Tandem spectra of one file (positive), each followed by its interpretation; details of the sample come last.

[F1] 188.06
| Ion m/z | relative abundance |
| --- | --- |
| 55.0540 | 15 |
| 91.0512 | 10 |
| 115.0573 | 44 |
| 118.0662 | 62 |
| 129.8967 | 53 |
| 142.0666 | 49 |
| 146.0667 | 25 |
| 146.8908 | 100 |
Likely inorganic or metal-containing ion. A better scan would help confirm this. RT = 6.1 min

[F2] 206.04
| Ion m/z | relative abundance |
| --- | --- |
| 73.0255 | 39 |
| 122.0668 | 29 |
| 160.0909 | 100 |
Likely siloxane background ion. A better scan would help confirm this. RT = 6.1 min

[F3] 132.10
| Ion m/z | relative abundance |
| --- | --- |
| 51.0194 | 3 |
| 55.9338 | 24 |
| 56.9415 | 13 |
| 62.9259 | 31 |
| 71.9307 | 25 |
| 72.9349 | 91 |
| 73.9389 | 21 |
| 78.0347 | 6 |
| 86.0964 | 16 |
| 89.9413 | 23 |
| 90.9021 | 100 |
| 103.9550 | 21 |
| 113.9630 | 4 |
Small ions: 86.0964 C5H12N+. RT = 6.2 min

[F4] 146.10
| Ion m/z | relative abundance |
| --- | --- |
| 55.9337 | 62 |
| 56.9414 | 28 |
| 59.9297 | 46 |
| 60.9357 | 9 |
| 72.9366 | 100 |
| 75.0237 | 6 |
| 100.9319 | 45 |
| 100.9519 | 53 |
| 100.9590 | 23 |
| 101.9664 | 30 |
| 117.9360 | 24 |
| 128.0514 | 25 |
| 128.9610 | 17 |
Likely inorganic or metal-containing ion. RT = 6.1 min

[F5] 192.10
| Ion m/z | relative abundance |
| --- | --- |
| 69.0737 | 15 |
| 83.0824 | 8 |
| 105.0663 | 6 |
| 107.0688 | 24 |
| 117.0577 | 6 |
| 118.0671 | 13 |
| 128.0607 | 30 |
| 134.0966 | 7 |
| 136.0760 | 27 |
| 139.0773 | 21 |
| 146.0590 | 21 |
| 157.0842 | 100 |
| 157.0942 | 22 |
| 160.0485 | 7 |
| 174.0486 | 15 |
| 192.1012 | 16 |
Likely inorganic or metal-containing ion. A better scan would help confirm this. RT = 6.1 min

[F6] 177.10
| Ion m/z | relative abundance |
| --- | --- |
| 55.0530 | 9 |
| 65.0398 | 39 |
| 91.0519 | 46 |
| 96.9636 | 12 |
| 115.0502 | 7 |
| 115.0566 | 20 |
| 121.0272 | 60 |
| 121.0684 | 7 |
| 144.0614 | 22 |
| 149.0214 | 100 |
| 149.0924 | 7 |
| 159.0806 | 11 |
Likely inorganic or metal-containing ion. A better scan would help confirm this. RT = 6.2 min

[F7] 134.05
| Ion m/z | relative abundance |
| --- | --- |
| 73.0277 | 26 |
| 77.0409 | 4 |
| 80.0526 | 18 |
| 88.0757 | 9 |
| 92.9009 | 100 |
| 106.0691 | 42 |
Likely inorganic or metal-containing ion. A better scan would help confirm this. RT = 6.1 min

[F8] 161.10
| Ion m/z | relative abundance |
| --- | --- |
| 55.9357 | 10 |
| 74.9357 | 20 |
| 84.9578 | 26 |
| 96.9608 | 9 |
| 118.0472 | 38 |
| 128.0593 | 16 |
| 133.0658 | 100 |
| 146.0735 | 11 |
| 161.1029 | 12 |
Likely inorganic or metal-containing ion. A better scan would help confirm this. RT = 6.2 min

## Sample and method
Source: Mus musculus
Acquired on: ABI Sciex 5600 TripleTOF
Preparation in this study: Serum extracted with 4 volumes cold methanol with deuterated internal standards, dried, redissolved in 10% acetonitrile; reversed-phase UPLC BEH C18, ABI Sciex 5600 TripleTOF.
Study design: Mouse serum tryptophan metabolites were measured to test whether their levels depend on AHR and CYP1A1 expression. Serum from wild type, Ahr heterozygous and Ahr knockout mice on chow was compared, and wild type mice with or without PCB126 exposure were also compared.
This injection: material: serum; treatment: none (chow diet); genotype: Ahr heterozygous (Ahr+/-); chromatography: Reversed phase; ACQUITY UPLC BEH C18 (100 x 2.1mm,1.7um)
Project: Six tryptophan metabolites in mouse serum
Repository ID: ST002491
